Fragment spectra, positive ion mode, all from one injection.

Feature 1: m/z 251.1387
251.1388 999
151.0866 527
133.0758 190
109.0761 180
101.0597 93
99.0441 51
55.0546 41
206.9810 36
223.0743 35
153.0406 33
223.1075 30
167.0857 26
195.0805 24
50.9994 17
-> Tentative formulas, best first: C13H19N2O3+ 0.88. If right, neutral C13H18N2O3, [M+H]+. Under C13H19N2O3+: fragments: 223.1075 C11H15N2O3+, 151.0866 C8H11N2O+, 133.0758 C8H9N2+, 109.0761 C6H9N2+, 101.0597 C5H9O2+, 99.0441 C5H7O2+, 55.0546 C4H7+. Eluted at 5.6 min.

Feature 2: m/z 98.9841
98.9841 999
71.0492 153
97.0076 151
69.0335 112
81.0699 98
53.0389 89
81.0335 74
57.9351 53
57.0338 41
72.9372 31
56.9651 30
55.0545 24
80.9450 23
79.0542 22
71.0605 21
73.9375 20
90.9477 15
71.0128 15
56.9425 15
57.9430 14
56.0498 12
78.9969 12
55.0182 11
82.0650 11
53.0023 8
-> Unassigned. Eluted at 5.6 min.

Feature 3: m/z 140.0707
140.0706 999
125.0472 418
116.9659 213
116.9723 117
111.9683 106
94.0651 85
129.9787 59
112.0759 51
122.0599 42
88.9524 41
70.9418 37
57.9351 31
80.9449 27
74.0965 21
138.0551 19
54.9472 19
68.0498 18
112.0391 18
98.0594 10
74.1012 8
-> Likely formula C7H9NO2 ([M+H]+, ion C7H10NO2+). Eluted at 5.6 min.
Assigned peaks: 68.0498: C4H6N+ loss of C3H4O2; 94.0651: C6H8N+ loss of CH2O2; 112.0391: C5H6NO2+ loss of C2H4; 112.0759: C6H10NO+ loss of CO; 122.0599: C7H8NO+ loss of H2O; 125.0472: C6H7NO2+•; 140.0706: C7H10NO2+ precursor

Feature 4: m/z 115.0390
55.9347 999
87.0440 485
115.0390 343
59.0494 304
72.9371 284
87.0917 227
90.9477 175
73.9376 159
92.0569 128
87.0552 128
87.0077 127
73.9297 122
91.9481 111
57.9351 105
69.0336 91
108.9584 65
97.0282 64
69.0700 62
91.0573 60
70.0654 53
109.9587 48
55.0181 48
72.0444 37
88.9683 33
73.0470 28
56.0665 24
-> The ion is C5H7O3+. This scan alone may not settle the call. Some main peaks are unassigned, so the spectrum may be mixed. Eluted at 5.6 min.

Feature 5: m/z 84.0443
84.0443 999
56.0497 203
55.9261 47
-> Likely formula C4H5NO ([M+H]+, ion C4H6NO+). Eluted at 5.6 min.
Assigned peaks: 56.0497: C3H6N+ loss of CO; 84.0443: C4H6NO+ precursor

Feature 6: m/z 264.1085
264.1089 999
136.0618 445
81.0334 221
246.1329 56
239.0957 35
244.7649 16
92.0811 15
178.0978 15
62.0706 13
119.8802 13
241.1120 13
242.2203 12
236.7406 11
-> Likely formula C11H13N5O3 ([M+H]+, ion C11H14N5O3+). Eluted at 5.6 min.
Structure candidates for C11H13N5O3 [M+H]+, most likely first: Neplanocin A, Nc1ncnc2c1ncn2C1C=C(CO)C(O)C1O: 0.44; something else: 0.56
Assigned peaks: 81.0334: C5H5O+; 136.0618: C5H6N5+; 264.1089: C11H14N5O3+ precursor

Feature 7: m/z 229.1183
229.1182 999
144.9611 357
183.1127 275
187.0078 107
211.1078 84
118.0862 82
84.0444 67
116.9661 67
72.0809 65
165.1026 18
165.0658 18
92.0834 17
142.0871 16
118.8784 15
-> The ion is C10H17N2O4+. Class: Carboxylic acids and derivatives. Eluted at 5.6 min.
Structure candidates, most likely first: H-glu-val-oh, CC(C)C(NC(=O)C(N)CCC(=O)O)C(=O)O as [M+H-H2O]+: 0.18; Pyroglutamylvaline, CC(C)C(NC(=O)C1CCC(=O)N1)C(=O)O as [M+H]+: 0.15; something else: 0.67
Assigned peaks: 72.0809: C4H10N+; 84.0444: C4H6NO+; 118.0862: C5H12NO2+; 142.0871: C7H12NO2+ loss of C3H5NO2; 165.0658: C8H9N2O2+ loss of C2H8O2; 165.1026: C9H13N2O+ loss of CH2O2 + H2O; 183.1127: C9H15N2O2+ loss of CH2O2; 211.1078: C10H15N2O3+ loss of H2O; 229.1182: C10H17N2O4+ precursor

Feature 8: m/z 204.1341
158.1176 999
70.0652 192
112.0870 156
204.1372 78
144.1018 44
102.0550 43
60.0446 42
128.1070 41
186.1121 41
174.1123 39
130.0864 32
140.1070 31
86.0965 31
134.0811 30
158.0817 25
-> The ion is C8H18N3O3+. Eluted at 5.6 min.

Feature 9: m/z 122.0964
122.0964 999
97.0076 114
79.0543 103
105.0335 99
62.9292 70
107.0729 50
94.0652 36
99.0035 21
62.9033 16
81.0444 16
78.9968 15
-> Likely formula C8H11N ([M+H]+, ion C8H12N+). Eluted at 5.6 min.

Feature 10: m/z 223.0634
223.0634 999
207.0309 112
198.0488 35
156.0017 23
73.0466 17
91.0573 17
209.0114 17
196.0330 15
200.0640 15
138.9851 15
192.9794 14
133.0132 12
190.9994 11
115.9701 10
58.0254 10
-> Reads as siloxane background ion. Eluted at 5.6 min.

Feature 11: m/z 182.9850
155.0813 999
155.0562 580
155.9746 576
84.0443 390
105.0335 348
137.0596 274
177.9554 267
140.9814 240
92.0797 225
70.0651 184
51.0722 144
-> Mass differences fit HCN to 155.9746. Eluted at 5.6 min.

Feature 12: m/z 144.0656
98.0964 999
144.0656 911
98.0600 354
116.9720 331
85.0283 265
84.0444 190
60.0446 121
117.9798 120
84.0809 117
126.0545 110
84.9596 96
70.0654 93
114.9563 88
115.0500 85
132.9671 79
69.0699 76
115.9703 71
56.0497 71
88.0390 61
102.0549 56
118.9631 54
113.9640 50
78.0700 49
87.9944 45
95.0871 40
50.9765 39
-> The ion is C6H10NO3+. Eluted at 5.6 min.

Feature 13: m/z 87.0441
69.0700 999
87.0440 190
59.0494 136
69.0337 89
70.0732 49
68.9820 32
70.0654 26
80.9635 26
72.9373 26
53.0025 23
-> The ion is C4H7O2+. This scan alone may not settle the call. Eluted at 5.5 min.

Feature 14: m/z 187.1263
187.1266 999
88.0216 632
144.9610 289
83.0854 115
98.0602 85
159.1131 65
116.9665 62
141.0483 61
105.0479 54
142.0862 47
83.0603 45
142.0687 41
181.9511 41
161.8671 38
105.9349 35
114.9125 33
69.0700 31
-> Ion formula probably C9H19N2S+. Eluted at 5.6 min.
Structure candidates for C9H18N2S [M+H]+, most likely first: 3-cyclohexyl-1,1-dimethylthiourea, CN(C)C(=S)NC1CCCCC1: 0.28; something else: 0.72
Assigned peaks: 69.0700: C5H9+; 83.0603: C4H7N2+; 83.0854: C6H11+; 88.0216: C3H6NS+ loss of C6H13N; 105.0479: C3H9N2S+ loss of C6H10; 142.0687: C7H12NS+ loss of C2H7N; 187.1266: C9H19N2S+ precursor

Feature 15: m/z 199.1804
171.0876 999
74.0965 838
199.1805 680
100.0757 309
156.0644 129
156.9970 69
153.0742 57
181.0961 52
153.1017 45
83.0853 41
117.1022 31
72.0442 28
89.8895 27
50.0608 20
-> Likely formula C11H22N2O ([M+H]+, ion C11H23N2O+). Class: Organic carbonic acids and derivatives. This scan alone may not settle the call. Eluted at 5.6 min.
Structure candidates for C11H22N2O [M+H]+, most likely first: 3-cyclohexyl-1,1-diethylurea, CCN(CC)C(=O)NC1CCCCC1: 0.18; something else: 0.82
Assigned peaks: 74.0965: C4H12N+; 83.0853: C6H11+; 100.0757: C5H10NO+ loss of C6H13N; 199.1805: C11H23N2O+ precursor

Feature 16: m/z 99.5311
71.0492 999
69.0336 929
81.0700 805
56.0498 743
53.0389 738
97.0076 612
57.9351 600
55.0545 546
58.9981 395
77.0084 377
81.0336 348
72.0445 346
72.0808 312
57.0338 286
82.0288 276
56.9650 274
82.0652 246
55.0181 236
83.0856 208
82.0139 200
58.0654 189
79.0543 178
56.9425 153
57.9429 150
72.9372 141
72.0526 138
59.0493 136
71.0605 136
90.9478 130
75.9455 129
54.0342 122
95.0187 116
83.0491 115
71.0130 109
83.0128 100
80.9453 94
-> No annotation. Eluted at 5.5 min.

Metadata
Species: Homo sapiens
Run details: material: stool; method: LC-MS/MS positive, data-dependent MS2 setting IE1; extract: lyophilized; treatment: vegan diet
Project: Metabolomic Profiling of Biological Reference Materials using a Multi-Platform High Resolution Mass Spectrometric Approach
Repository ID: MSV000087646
